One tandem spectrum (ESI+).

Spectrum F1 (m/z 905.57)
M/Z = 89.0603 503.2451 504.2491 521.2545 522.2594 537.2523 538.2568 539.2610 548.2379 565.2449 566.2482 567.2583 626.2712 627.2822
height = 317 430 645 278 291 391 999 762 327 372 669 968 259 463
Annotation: [M+H]+ of C55H74N4O7; a weak lead is C=Cc1c(C)c2cc3nc(c4c5nc(cc6[nH]c(cc1[nH]2)c(C)c6CC)C(C)=C5C(=O)OC4(O)C(=O)OC)C(CCC(=O)OCC=C(C)CCCC(C)CCCC(C)CCCC(C)C)C3C or something close to it. Class: Tetrapyrroles and derivatives. What was isolated is the M+2 isotope of that ion. Confidence 0.52. Elutes at 563 s.

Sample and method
Sample origin: Euphorbiaceae
Instrument: Q-Exactive Plus
Preparation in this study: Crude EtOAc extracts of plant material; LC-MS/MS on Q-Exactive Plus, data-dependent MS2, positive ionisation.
Extract: ethyl acetate
Method: Q-Exactive Plus, ddMS2, positive mode
Setting: New Caledonia
Material: plant crude extract
Project: New Caledonian Euphorbiaceae part2
